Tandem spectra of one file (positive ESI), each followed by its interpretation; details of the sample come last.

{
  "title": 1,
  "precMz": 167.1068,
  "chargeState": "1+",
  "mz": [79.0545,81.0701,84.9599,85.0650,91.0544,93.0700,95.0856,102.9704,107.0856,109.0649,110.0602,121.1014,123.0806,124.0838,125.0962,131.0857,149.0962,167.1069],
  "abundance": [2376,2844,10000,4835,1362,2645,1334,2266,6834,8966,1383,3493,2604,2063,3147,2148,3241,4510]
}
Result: Neutral losses: H2O to 149.0962, 2 H2O to 131.0857, C2H4O2 to 107.0856. Ion C10H15O2+, likely [M+H]+ of C10H14O2; structure open. RT = 72 s

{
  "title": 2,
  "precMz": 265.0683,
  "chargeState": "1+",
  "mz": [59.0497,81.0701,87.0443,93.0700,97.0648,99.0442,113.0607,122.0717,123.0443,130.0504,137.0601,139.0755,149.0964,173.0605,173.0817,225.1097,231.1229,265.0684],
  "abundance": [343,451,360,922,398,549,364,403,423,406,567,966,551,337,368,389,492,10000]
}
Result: Ion formula probably C11H14NaO6+. RT = 65 s

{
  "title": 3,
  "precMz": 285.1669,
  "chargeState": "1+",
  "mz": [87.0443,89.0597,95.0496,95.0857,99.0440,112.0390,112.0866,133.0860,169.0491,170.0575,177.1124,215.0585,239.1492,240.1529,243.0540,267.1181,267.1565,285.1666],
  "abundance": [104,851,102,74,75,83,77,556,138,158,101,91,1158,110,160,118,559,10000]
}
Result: Neutral losses: H2O to 267.1565. Low-mass fragments fit 95.0857 C7H11+, 89.0597 C4H9O2+, 87.0443 C4H7O2+. RT = 63 s

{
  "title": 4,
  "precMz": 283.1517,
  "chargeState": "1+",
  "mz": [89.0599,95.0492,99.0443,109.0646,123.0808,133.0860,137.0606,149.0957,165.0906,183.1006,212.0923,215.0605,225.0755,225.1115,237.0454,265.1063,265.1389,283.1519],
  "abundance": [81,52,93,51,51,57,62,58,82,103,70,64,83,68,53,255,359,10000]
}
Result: Composition C13H24NaO5+; not identified further. This scan alone may not settle the call. RT = 72 s

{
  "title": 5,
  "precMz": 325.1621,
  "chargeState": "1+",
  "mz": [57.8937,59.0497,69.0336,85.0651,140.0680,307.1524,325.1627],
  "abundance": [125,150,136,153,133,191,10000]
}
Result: Neutral losses: H2O to 307.1524. Ion formula probably C15H26NaO6+. RT = 64 s

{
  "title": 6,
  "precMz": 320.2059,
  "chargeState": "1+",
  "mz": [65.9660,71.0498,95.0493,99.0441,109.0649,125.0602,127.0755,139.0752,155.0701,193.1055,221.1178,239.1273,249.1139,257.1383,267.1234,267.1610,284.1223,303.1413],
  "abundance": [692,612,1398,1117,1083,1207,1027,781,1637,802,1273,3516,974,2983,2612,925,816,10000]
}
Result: Ion formula probably C15H30NO6+. This ion alone may not settle the call. RT = 69 s

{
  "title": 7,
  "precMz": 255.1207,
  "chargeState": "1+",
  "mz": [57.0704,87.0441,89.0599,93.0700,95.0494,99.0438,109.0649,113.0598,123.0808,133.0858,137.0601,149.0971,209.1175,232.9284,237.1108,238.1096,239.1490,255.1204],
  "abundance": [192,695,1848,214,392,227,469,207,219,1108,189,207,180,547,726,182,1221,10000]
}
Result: Neutral losses: H2O to 237.1108. Ion formula probably C11H20NaO5+. This scan alone may not settle the call. RT = 64 s

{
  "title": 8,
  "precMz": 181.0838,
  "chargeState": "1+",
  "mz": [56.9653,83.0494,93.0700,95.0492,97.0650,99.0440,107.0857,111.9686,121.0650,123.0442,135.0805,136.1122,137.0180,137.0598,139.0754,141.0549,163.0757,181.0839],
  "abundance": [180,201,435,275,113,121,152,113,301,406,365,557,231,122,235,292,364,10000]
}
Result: Ion formula probably C8H14NaO3+. RT = 65 s

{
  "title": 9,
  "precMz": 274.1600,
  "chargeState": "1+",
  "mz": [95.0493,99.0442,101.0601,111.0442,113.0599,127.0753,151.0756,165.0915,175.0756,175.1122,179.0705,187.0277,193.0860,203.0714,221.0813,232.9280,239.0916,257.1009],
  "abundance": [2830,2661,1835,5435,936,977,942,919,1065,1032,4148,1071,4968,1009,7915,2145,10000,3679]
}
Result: No annotation. RT = 63 s

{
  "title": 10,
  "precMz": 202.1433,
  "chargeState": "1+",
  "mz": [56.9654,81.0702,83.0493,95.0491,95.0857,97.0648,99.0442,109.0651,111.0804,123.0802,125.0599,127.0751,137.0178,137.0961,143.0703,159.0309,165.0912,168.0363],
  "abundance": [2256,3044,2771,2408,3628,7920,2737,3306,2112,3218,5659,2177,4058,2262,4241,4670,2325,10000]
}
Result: Neutral losses: C3H9N to 143.0703, C3H9NO2 to 111.0804. Ion C10H20NO3+, likely [M+NH4]+ of C10H16O3; structure open. RT = 71 s

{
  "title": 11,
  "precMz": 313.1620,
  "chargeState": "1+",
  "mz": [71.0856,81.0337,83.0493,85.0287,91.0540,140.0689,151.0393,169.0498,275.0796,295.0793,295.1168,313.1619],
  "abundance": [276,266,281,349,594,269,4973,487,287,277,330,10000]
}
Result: Ion C14H26NaO6+, likely [M+Na]+ of C14H26O6; structure open. RT = 63 s

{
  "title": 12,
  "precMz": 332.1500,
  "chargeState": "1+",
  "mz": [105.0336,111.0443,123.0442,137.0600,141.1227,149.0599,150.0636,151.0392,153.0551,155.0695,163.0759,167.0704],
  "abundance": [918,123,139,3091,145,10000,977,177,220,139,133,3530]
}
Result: Tentatively Diethylene glycol dibenzoate, O=C(OCCOCCOC(=O)c1ccccc1)c1ccccc1 (C18H18O5, [M+NH4]+). Class: Benzene and substituted derivatives. RT = 68 s.
Ranked candidates for C18H18O5 [M+NH4]+: Diethylene glycol dibenzoate, O=C(OCCOCCOC(=O)c1ccccc1)c1ccccc1 0.66; not listed 0.34

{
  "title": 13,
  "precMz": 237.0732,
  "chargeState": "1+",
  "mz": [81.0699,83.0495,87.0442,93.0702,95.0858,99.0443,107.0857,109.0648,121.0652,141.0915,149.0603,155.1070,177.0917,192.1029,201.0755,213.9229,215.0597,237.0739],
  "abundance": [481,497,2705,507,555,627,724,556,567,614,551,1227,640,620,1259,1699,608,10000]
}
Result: Ion formula probably C10H14NaO5+. RT = 64 s.
Ranked candidates for C10H14O5 [M+Na]+: 2-(1-ethoxycarbonyl-2-oxocyclopentyl)acetic acid, CCOC(=O)C1(CC(=O)O)CCCC1=O 0.18; dimethyl 2-oxocyclohexane-1,3-dicarboxylate, COC(=O)C1CCCC(C(=O)OC)C1=O 0.06; dimethyl 2-oxocyclohexane-1,1-dicarboxylate, COC(=O)C1(C(=O)OC)CCCCC1=O 0.04; not listed 0.72

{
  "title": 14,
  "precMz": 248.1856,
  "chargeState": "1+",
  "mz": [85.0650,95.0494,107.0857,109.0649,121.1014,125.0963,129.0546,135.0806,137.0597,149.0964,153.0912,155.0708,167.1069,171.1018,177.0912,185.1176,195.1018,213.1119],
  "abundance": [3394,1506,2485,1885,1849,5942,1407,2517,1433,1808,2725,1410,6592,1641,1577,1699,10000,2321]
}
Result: Ion C12H26NO4+, likely [M+NH4]+ of C12H22O4; structure open. RT = 70 s

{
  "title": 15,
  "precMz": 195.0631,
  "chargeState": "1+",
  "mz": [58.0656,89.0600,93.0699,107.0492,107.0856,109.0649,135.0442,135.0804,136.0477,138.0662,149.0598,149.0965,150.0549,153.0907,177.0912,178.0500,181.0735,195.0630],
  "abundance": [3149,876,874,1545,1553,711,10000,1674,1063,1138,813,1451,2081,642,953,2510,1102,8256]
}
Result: Ion formula probably C8H12NaO4+. This scan alone may not settle the call. RT = 67 s

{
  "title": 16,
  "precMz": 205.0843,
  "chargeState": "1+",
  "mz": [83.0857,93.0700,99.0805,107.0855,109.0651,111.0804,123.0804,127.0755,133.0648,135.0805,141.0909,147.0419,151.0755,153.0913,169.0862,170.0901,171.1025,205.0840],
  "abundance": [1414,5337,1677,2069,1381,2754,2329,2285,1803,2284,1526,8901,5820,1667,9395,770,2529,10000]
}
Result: Ion formula probably C10H14NaO3+. This scan alone may not settle the call. RT = 71 s

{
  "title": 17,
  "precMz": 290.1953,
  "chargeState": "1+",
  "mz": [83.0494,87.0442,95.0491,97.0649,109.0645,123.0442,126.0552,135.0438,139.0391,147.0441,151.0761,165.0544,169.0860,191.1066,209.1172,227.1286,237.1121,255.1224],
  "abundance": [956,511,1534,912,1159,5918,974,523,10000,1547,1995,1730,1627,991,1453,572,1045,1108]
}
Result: Ion formula probably C14H28NO5+. This scan alone may not settle the call. RT = 67 s

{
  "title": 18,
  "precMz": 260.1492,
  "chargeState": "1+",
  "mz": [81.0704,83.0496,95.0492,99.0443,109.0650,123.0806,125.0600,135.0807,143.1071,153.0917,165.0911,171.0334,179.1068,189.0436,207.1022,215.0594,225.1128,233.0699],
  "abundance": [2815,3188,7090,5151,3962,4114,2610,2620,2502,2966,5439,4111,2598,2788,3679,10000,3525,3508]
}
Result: Neutral losses: H2O + NH3 to 225.1128. Ion C12H22NO5+, likely [M+NH4]+ of C12H18O5; structure open. RT = 65 s

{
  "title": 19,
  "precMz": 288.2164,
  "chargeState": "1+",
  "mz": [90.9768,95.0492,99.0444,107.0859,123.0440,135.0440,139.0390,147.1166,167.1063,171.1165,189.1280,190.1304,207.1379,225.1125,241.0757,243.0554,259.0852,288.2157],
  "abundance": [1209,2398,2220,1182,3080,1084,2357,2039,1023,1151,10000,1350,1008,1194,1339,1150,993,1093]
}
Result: Ion formula probably C15H30NO4+. RT = 68 s

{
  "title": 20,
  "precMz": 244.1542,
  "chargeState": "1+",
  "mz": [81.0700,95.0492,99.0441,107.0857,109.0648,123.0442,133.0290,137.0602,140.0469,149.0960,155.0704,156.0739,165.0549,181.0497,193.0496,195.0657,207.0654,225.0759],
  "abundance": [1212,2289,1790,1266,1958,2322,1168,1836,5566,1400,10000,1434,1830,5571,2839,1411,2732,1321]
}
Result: Ion C12H22NO4+, likely [M+NH4]+ of C12H18O4; structure open. RT = 73 s

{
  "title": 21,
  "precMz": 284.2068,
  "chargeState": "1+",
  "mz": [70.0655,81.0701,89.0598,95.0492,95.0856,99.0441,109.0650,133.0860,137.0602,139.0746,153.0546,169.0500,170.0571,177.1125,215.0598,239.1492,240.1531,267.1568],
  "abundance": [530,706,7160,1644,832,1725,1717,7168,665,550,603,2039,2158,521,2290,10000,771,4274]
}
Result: Neutral losses: C2H7N to 239.1492. Ion C12H30NO6+, likely [M+NH4]+ of C12H26O6; structure open. RT = 63 s.
Ranked candidates for C12H26O6 [M+NH4]+: 3,6,9,12,15-Pentaoxaheptadecan-1-ol, CCOCCOCCOCCOCCOCCO 0.30; not listed 0.70

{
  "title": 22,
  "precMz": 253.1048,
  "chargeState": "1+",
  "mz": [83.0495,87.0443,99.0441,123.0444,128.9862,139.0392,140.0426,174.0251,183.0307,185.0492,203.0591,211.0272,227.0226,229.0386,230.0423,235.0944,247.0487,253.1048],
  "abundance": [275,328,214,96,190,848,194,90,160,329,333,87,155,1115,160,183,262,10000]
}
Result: Neutral losses: H2O to 235.0944. Ion C11H18NaO5+, likely [M+Na]+ of C11H18O5; structure open. RT = 71 s

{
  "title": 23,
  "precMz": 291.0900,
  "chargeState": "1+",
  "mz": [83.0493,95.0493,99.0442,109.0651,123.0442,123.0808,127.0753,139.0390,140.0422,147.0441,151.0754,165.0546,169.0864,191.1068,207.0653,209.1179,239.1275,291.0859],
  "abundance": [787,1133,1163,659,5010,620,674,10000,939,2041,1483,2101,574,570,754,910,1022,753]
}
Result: Ranked ion formulas (unconfirmed): C12H19O6S+, score 0.43. RT = 68 s

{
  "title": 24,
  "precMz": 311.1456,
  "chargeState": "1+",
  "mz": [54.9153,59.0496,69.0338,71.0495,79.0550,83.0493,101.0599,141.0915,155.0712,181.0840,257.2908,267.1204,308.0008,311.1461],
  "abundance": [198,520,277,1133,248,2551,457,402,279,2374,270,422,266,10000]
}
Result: Ion formula probably C14H24NaO6+. RT = 66 s.
Ranked candidates for C14H24O6 [M+Na]+: oscr#13, CC1OC(OCCCCCC=CC(=O)O)C(O)CC1O 0.11; ascr#13, CC(CCCC=CC(=O)O)OC1OC(C)C(O)CC1O 0.04; not listed 0.85

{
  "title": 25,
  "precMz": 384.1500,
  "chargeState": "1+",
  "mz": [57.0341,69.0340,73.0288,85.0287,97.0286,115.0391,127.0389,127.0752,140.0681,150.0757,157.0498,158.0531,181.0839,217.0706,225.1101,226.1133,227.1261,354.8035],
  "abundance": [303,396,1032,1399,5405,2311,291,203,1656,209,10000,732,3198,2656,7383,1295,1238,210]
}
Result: Ion C14H26NO11+, likely [M+NH4]+ of C14H22O11; structure open. RT = 64 s

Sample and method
Organism: Homo sapiens
Acquired on: Q Exactive
Method: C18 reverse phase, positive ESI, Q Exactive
Extract: ethanol-water (9:1)
Time: day 3
Material: arm skin swab
Repository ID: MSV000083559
